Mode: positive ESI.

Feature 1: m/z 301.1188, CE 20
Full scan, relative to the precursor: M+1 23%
89.060:1.00
133.086:0.52
283.175:0.44
283.108:0.17 <C16H15N2O3+>
255.111:0.16 <C15H15N2O2+>
113.061:0.14 <C6H9O2+>
177.114:0.13
301.120:0.13 <precursor>
-> Composition C16H17N2O4+; not identified further. This scan alone may not settle the call. Retention 174 s.

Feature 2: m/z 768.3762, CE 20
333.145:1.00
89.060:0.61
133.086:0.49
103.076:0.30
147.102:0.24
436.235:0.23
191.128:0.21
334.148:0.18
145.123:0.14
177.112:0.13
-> Fragments with one fitting formula: 89.060 C4H9O2+. Commonly read as 89.060 (polyethylene glycol unit), though other structures fit. No confident formula. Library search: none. The spectrum may be mixed. Retention 191 s.

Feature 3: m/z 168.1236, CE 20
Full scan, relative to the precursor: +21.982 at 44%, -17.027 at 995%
89.060:1.00 <C4H9O2+>
151.097:0.38 <C6H15O4+>
133.086:0.15 <C6H13O3+>
107.086:0.08
153.092:0.08
-> [M+NH4]+ of C6H14O4, probably Triethylene glycol, OCCOCCOCCO. Likely class: Organooxygen compounds. Retention 199 s.
Chance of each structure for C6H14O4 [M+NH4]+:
- 0.81 Triethylene glycol, OCCOCCOCCO
- 0.19 something else

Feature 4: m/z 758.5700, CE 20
758.572:1.00 <precursor>
89.060:0.81
184.073:0.80 <C5H15NO4P+>
133.086:0.71
103.076:0.39 <C5H11O2+>
147.102:0.39 <C7H15O3+>
191.127:0.26 <C9H19O4+>
177.112:0.22
101.060:0.21 <C5H9O2+>
87.080:0.17 <C5H11O+>
-> Tentative composition C42H81NO8P+. The spectrum may be mixed. Retention 312 s.

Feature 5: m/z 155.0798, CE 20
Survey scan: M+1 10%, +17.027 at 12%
109.076:1.00 <C6H9N2+>
128.071:0.73 <C6H10NO2+>
100.076:0.55 <C5H10NO+>
82.065:0.33 <C5H8N+>
70.065:0.25 <C4H8N+ pyrrolinium (proline/pyrrolidine immonium)>
-> [M+H]+ of C7H10N2O2, probably 1-(cyanomethyl)pyrrolidine-2-carboxylic acid, N#CCN1CCCC1C(=O)O. Likely class: Carboxylic acids and derivatives. Retention 230 s.
Chance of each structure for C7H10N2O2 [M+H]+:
- 0.72 1-(cyanomethyl)pyrrolidine-2-carboxylic acid, N#CCN1CCCC1C(=O)O
- 0.28 something else

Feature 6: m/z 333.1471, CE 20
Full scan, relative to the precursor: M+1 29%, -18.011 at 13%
333.145:1.00 <precursor>
315.135:0.25 <C17H19N2O4+>
301.119:0.24 <C16H17N2O4+>
255.112:0.18 <C15H15N2O2+>
136.076:0.17 <C8H10NO+>
283.108:0.16 <C16H15N2O3+>
174.092:0.14 <C11H12NO+>
241.097:0.14 <C14H13N2O2+>
138.055:0.12 <C7H8NO2+>
216.104:0.11 <C13H14NO2+>
-> Tentative composition C17H21N2O5+. Retention 194 s.

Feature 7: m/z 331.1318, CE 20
186.091:1.00 <C12H12NO+>
301.118:0.98 <C16H17N2O4+>
283.108:0.73 <C16H15N2O3+>
255.113:0.71 <C15H15N2O2+>
313.118:0.64 <C17H17N2O4+>
241.097:0.40 <C14H13N2O2+>
331.131:0.29 <precursor>
213.102:0.28 <C13H13N2O+>
91.055:0.27 <C7H7+>
187.094:0.20
-> Tentative composition C17H19N2O5+. Retention 173 s.

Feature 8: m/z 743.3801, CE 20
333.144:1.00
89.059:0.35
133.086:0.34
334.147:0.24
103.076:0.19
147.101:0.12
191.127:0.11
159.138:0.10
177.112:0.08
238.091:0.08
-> Fragments with one fitting formula: 89.059 C4H9O2+. Commonly read as 89.059 (polyethylene glycol unit), though other structures fit. No confident formula. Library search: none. The spectrum may be mixed. Retention 216 s.

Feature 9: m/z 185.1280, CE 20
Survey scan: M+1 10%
126.092:1.00 <C7H12NO+>
98.061:0.39 <C5H8NO+>
185.129:0.13 <precursor>
125.108:0.12 <C7H13N2+>
143.118:0.11 <C7H15N2O+>
70.066:0.06 <C4H8N+ pyrrolinium (proline/pyrrolidine immonium)>
100.077:0.06 <C5H10NO+>
127.095:0.05
-> [M+H]+ of C9H16N2O2, probably N-[3-(2-oxopyrrolidin-1-yl)propyl]acetamide, CC(=O)NCCCN1CCCC1=O. Likely class: Pyrrolidines. Retention 197 s.
Chance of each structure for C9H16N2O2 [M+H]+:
- 0.78 N-[3-(2-oxopyrrolidin-1-yl)propyl]acetamide, CC(=O)NCCCN1CCCC1=O
- 0.22 something else

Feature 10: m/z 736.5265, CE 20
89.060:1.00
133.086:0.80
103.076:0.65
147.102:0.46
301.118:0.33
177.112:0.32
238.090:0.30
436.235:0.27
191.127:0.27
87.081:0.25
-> Fragments with one fitting formula: 89.060 C4H9O2+. Commonly read as 89.060 (polyethylene glycol unit), though other structures fit. No confident formula. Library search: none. The spectrum may be mixed. Retention 217 s.

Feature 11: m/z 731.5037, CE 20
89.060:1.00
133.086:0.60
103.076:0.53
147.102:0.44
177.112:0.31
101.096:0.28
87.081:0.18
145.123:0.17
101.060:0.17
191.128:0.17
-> Fragments with one fitting formula: 89.060 C4H9O2+. Commonly read as 89.060 (polyethylene glycol unit), though other structures fit. Tentative formulas, best first: C43H71O9+ 0.17; C38H71N2O11+ 0.09. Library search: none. The spectrum may be mixed. Retention 303 s.

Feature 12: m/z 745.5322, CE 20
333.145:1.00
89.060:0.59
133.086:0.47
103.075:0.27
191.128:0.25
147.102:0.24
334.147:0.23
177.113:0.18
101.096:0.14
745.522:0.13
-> Fragments with one fitting formula: 89.060 C4H9O2+. Commonly read as 89.060 (polyethylene glycol unit), though other structures fit. No confident formula. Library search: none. The spectrum may be mixed. Retention 237 s.

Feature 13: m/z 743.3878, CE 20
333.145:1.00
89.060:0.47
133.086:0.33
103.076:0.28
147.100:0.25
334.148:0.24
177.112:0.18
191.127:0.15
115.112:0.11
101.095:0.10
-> Fragments with one fitting formula: 89.060 C4H9O2+. Commonly read as 89.060 (polyethylene glycol unit), though other structures fit. No confident formula. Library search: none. The spectrum may be mixed. Retention 202 s.

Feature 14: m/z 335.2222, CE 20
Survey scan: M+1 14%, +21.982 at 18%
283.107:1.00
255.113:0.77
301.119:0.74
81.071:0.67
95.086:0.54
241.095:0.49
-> Tentative composition C20H31O4+. This ion alone may not settle the call. Much of the strong signal is not assigned to this ion. Retention 170 s.

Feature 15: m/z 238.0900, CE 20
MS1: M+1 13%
134.096:1.00 <C9H12N+>
238.090:0.89 <precursor>
88.039:0.39 <C3H6NO2+>
107.086:0.27 <C8H11+>
192.082:0.25
70.029:0.17 <C3H4NO+>
145.090:0.17
151.058:0.16 <C9H11S+>
119.086:0.15 <C9H11+>
-> [M+H]+ of C12H15NO2S; a weak lead is 2-(3,4-dimethylphenyl)-1,3-thiazolidine-4-carboxylic acid, Cc1ccc(C2NC(C(=O)O)CS2)cc1C or something close to it. Likely class: Carboxylic acids and derivatives. Retention 200 s.
Chance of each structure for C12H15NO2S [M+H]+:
- 0.30 2-(3,5-dimethylphenyl)-1,3-thiazolidine-4-carboxylic acid, Cc1cc(C)cc(C2NC(C(=O)O)CS2)c1
- 0.27 2-(3,4-dimethylphenyl)-1,3-thiazolidine-4-carboxylic acid, Cc1ccc(C2NC(C(=O)O)CS2)cc1C
- 0.03 2-(2,5-dimethylphenyl)-1,3-thiazolidine-4-carboxylic acid, Cc1ccc(C)c(C2NC(C(=O)O)CS2)c1
- 0.40 something else

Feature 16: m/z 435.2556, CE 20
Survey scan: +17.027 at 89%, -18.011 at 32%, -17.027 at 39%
235.098:1.00 <C14H11N4+>
291.150:0.81 <C19H19N2O+>
207.091:0.76 <C14H11N2+>
306.172:0.30 <C18H20N5+>
352.177:0.22 <C19H22N5O2+>
418.225:0.22 <C24H28N5O2+>
408.229:0.21
362.225:0.19 <C23H28N3O+>
292.153:0.16
236.101:0.14
-> [M+H]+ of C24H30N6O2; a weak lead is CCCCC(=O)N(Cc1ccc(-c2ccccc2-c2nn[nH]n2)cc1)C(C(N)=O)C(C)C or something close to it. Likely class: Carboxylic acids and derivatives. Retention 231 s.
Chance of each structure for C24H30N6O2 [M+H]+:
- 0.41 CCCCC(=O)N(Cc1ccc(-c2ccccc2-c2nn[nH]n2)cc1)C(C(N)=O)C(C)C
- 0.59 something else

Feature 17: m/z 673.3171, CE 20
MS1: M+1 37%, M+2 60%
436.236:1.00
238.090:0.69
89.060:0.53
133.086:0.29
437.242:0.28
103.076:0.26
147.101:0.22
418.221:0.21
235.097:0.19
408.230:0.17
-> Fragments with one fitting formula: 89.060 C4H9O2+. Commonly read as 89.060 (polyethylene glycol unit), though other structures fit. No confident formula. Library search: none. Retention 202 s.

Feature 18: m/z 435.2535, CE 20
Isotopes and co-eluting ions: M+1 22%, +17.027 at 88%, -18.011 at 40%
155.011:1.00 <C3H8O5P+>
337.273:0.81 <C21H37O3+>
339.291:0.51 <C21H39O3+>
235.099:0.48 <C13H15O4+>
-> Tentatively the lipid LPA 18:2 (C21H39O7P, [M+H]+). This scan alone may not settle the call. Retention 278 s.

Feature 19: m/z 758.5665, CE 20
758.567:1.00 <precursor>
184.073:0.84 <C5H15NO4P+>
89.060:0.47
133.086:0.42
103.076:0.28 <C5H11O2+>
147.101:0.24 <C7H15O3+>
301.120:0.14
177.112:0.13
191.129:0.10 <C9H19O4+>
115.112:0.10 <C7H15O+>
-> Tentative composition C42H81NO8P+. The spectrum may be mixed. Retention 251 s.

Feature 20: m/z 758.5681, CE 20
758.569:1.00 <precursor>
184.074:0.89 <C5H15NO4P+>
89.060:0.87
133.086:0.78
103.076:0.71 <C5H11O2+>
147.102:0.46 <C7H15O3+>
191.127:0.29 <C9H19O4+>
177.112:0.28
87.081:0.22 <C5H11O+>
101.060:0.21 <C5H9O2+>
-> Tentative composition C42H81NO8P+. The spectrum may be mixed. Retention 243 s.

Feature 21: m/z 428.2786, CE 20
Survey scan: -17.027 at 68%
313.273:1.00
393.240:0.89 <C19H38O6P+>
155.010:0.38 <C3H8O5P+>
314.278:0.21
394.243:0.15
98.984:0.14 <H4O4P+>
173.021:0.13 <C3H10O6P+>
71.086:0.12 <C5H11+>
239.237:0.08 <C16H31O+>
311.256:0.08
-> Composition C19H43NO7P+; not identified further. Likely class: Glycerophospholipids. Retention 278 s.

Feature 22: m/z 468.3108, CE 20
184.073:1.00 <C5H15NO4P+>
468.308:0.63 <precursor>
104.108:0.21 <C5H14NO+>
466.331:0.12
-> Tentative composition C22H47NO7P+. Likely class: Glycerophospholipids. Retention 266 s.

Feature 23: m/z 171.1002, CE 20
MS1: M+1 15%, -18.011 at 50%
114.092:1.00
153.091:0.97 <C9H13O2+>
107.086:0.78 <C8H11+>
125.097:0.62 <C8H13O+>
-> Tentative composition C9H15O3+. Retention 180 s.

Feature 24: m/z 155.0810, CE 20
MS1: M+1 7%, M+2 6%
109.077:1.00 <C6H9N2+>
128.071:0.74 <C6H10NO2+>
100.076:0.32 <C5H10NO+>
82.065:0.28 <C5H8N+>
70.065:0.13 <C4H8N+ pyrrolinium (proline/pyrrolidine immonium)>
67.029:0.11 <C3H3N2+>
110.079:0.10
-> [M+H]+ of C7H10N2O2, probably 1-(cyanomethyl)pyrrolidine-2-carboxylic acid, N#CCN1CCCC1C(=O)O. Likely class: Carboxylic acids and derivatives. Retention 241 s.
Chance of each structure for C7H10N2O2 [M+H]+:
- 0.72 1-(cyanomethyl)pyrrolidine-2-carboxylic acid, N#CCN1CCCC1C(=O)O
- 0.28 something else

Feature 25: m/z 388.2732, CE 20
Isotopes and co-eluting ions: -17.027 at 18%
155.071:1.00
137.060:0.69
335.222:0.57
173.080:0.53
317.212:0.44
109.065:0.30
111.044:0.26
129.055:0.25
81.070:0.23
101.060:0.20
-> Tentative formulas, best first: C20H38NO6+ 0.19. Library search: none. Retention 178 s.

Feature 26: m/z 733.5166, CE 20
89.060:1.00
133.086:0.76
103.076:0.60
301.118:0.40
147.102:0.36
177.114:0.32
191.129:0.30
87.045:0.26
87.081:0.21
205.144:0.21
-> Fragments with one fitting formula: 89.060 C4H9O2+, 87.045 C4H7O2+. Commonly read as 89.060 (polyethylene glycol unit), though other structures fit. No confident formula. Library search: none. The spectrum may be mixed. Retention 311 s.

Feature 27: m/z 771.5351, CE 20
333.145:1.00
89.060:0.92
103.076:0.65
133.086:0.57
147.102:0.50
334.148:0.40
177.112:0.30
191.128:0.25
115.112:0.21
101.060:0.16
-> Fragments with one fitting formula: 89.060 C4H9O2+. Commonly read as 89.060 (polyethylene glycol unit), though other structures fit. No confident formula. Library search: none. The spectrum may be mixed. Retention 243 s.

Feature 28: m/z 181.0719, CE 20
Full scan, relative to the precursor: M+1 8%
181.072:1.00 <precursor>
124.051:0.36 <C5H6N3O+>
138.067:0.30 <C6H8N3O+>
110.072:0.10 <C5H8N3+>
69.045:0.09 <C3H5N2+>
96.056:0.07 <C4H6N3+>
163.061:0.06 <C7H7N4O+>
137.082:0.06 <C6H9N4+>
67.029:0.05 <C3H3N2+>
108.055:0.05 <C5H6N3+>
-> [M+H]+ of C7H8N4O2; a weak lead is Theobromine, Cn1cnc2c1c(=O)[nH]c(=O)n2C or something close to it. Likely class: Imidazopyrimidines. Retention 232 s.
Chance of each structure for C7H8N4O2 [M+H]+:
- 0.28 Theobromine, Cn1cnc2c1c(=O)[nH]c(=O)n2C
- 0.13 3,7-dimethyl-9H-purine-6,8-dione, Cn1cnc(=O)c2c1[nH]c(=O)n2C
- 0.09 1,6-dimethylimidazo[1,2-a][1,3,5]triazine-2,4-dione, Cc1cnc2n(C)c(=O)[nH]c(=O)n12
- 0.06 1,7-dimethyl-9H-purine-6,8-dione, Cn1cnc2[nH]c(=O)n(C)c2c1=O
- 0.06 Cn1c(O)nc2c1cnc(=O)n2C (in silico)
- 0.38 something else

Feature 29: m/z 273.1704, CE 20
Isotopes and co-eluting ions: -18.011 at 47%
123.081:1.00 <C8H11O+>
169.085:0.72 <C9H13O3+>
151.076:0.60
95.086:0.41 <C7H11+>
139.076:0.30 <C8H11O2+>
167.070:0.29
-> Tentative composition C14H25O5+. This scan alone may not settle the call. Retention 172 s.

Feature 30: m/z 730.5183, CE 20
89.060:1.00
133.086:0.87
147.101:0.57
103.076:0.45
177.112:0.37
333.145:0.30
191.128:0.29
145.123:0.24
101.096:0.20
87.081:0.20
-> Fragments with one fitting formula: 89.060 C4H9O2+. Commonly read as 89.060 (polyethylene glycol unit), though other structures fit. No confident formula. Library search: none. The spectrum may be mixed. Retention 205 s.

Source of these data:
Organism: Homo sapiens
Mass spectrometer: Bruker Impact II QqTOF
Clinical group: compensated NAFLD-related cirrhosis
Material: serum
Method: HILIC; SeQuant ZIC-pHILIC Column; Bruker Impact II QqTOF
Sample metadata: chromatography: HILIC; SeQuant ZIC-pHILIC Column
Data set: Cirrhosis-related metabolomics study
Accession: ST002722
